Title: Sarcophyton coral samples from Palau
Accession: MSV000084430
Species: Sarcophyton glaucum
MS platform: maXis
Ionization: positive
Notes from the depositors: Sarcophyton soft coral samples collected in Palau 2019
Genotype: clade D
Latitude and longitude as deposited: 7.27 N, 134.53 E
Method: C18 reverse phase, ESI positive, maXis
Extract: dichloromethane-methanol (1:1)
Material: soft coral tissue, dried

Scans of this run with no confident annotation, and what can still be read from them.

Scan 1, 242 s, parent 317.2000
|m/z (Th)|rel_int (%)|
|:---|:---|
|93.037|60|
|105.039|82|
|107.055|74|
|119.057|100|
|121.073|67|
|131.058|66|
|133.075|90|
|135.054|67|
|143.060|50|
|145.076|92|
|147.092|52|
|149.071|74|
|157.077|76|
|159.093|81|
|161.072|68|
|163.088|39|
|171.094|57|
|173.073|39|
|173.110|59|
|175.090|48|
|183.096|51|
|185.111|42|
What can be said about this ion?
Unassigned.

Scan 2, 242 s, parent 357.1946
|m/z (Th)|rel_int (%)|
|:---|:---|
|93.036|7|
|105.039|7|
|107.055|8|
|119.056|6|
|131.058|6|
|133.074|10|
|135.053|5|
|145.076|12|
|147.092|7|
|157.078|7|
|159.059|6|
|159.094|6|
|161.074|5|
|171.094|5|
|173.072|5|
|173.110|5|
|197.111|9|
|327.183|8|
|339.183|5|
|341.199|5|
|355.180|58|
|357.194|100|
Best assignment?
Neutral losses: CH2O to 327.183.

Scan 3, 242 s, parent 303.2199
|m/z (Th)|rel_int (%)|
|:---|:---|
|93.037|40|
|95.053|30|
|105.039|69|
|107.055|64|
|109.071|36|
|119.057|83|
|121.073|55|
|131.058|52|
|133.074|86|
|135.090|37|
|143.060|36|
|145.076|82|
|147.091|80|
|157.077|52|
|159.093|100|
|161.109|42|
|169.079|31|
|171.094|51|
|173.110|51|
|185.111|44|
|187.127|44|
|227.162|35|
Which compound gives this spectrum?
Not annotated.

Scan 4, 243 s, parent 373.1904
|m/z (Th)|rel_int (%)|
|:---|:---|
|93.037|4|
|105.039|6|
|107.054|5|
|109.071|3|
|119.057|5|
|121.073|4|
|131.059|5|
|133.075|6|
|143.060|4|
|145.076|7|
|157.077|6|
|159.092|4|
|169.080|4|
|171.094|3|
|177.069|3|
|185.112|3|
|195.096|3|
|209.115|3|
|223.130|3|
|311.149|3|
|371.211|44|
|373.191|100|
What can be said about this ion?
No confident match or formula.

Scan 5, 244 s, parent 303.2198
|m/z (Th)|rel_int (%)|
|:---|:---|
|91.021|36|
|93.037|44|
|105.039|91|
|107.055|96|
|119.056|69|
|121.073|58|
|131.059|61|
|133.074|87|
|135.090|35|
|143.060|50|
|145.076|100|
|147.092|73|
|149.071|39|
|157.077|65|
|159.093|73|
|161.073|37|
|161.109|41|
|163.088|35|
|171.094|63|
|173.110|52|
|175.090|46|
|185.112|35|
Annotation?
Not annotated.

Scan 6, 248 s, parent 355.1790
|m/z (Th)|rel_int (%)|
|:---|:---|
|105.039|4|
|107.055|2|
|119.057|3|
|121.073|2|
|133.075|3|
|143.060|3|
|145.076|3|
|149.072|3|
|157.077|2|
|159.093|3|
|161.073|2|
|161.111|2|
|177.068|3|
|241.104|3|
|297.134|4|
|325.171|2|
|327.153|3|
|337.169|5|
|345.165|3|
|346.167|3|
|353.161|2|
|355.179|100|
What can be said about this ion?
Neutral losses: H2O to 337.169.

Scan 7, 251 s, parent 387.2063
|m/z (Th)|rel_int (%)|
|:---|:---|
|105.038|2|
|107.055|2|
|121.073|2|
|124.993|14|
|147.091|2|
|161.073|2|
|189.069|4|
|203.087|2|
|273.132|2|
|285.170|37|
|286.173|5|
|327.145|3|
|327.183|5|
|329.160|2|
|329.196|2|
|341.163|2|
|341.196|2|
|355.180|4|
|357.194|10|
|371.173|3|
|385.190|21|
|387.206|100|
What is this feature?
Neutral losses: CH2O to 357.194, CH4O to 355.180.

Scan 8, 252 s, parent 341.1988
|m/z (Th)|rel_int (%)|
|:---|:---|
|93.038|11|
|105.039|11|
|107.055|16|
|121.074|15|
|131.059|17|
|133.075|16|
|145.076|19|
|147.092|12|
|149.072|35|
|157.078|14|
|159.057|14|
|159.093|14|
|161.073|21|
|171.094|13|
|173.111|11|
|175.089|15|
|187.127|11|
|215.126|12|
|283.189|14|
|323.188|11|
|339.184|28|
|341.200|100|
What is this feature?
Neutral losses: H2O to 323.188.

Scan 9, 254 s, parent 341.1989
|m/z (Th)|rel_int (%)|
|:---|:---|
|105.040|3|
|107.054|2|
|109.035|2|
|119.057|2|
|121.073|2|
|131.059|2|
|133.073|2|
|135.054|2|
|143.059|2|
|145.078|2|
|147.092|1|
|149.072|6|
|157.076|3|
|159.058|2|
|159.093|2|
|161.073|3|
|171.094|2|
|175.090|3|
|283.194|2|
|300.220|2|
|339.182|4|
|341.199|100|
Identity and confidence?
No annotation.

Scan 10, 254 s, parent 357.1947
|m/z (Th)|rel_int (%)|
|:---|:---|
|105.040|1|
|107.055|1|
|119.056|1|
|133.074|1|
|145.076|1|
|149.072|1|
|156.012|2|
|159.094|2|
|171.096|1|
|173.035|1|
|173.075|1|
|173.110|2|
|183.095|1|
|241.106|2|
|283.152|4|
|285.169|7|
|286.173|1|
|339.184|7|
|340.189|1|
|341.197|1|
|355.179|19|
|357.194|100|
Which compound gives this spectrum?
Neutral losses: H2O to 339.184.

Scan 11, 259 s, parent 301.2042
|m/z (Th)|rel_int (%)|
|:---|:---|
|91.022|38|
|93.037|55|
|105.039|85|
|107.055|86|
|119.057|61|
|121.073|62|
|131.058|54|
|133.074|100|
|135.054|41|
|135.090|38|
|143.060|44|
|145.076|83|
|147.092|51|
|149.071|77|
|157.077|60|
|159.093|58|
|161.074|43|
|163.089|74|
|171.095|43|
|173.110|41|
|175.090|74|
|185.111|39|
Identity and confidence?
Not annotated.

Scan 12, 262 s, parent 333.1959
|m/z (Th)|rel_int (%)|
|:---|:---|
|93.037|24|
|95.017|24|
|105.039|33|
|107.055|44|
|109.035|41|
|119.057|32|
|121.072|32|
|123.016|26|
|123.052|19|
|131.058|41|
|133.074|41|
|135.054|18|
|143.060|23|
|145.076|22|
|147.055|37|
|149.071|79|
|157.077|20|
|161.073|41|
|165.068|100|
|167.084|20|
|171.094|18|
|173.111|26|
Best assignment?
No confident match or formula.

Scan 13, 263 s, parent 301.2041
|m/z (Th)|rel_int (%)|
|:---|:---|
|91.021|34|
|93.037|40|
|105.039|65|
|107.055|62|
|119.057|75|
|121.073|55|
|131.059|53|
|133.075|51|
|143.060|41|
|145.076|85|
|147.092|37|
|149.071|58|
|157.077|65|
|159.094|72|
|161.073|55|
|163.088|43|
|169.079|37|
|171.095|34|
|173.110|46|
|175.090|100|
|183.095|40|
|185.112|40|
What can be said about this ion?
No confident match or formula.

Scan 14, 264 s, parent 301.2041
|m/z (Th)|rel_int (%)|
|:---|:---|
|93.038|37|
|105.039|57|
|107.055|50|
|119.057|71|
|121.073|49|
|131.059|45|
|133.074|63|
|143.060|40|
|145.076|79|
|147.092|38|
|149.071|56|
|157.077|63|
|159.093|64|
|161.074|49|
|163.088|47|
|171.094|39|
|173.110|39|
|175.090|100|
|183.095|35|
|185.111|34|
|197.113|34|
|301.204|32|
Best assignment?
Unassigned.

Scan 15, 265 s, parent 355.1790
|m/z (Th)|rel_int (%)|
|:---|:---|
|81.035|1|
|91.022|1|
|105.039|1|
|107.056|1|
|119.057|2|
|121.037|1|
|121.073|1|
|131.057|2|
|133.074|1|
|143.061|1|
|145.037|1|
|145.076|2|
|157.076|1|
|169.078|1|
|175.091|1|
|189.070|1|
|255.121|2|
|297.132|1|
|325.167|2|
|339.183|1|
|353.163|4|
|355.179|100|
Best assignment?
Neutral losses: CH2O to 325.167. Ranked ion formulas (unconfirmed): C17H28N2O4P+ (58% of fragment height).

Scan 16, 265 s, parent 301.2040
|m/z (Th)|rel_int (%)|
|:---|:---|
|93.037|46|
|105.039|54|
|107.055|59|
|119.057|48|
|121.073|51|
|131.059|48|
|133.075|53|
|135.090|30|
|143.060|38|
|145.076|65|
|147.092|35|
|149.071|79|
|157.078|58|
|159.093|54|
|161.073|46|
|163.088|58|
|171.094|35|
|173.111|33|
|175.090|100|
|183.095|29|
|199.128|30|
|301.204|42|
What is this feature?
No confident match or formula.

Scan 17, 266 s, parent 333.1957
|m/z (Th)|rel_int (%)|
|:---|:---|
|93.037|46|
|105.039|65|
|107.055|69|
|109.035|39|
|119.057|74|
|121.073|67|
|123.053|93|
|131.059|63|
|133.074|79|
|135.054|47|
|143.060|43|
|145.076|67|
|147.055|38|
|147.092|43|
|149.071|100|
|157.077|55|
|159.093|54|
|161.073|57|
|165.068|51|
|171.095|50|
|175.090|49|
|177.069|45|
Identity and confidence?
No annotation.

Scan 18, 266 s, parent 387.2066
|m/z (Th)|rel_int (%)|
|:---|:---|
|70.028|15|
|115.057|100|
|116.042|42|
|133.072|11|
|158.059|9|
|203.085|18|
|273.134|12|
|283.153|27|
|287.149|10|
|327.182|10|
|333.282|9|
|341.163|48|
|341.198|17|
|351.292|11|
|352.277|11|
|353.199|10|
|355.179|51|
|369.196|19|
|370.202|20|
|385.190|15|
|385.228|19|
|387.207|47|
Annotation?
Neutral losses: H2O to 369.196, CH4O to 355.179.

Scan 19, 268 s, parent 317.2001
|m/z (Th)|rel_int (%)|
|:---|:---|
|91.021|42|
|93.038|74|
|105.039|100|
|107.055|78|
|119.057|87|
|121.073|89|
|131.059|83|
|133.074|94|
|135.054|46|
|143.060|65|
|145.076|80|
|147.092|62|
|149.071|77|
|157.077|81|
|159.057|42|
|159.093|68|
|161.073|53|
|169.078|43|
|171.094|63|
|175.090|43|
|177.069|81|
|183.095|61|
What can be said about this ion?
Unassigned.

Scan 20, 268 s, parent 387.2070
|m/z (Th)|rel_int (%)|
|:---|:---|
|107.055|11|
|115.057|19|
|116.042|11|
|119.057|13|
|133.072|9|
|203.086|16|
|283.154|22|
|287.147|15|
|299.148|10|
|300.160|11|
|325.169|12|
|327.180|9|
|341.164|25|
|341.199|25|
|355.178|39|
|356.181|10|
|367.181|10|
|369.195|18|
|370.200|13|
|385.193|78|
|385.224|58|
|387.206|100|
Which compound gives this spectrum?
Neutral losses: H2O to 369.195, C2H6O to 341.164.

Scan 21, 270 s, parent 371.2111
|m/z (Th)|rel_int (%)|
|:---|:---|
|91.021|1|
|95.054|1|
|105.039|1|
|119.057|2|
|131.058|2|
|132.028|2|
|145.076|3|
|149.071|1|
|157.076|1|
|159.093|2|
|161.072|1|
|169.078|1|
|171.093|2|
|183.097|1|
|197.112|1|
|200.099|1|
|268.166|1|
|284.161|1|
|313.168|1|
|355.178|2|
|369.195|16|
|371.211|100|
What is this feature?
No annotation.

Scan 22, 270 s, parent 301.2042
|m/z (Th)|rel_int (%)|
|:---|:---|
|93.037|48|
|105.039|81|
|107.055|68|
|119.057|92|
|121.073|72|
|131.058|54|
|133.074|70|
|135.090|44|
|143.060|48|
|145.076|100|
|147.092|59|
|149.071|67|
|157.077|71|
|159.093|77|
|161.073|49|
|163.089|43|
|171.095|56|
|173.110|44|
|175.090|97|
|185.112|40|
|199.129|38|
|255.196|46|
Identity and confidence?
Unassigned.
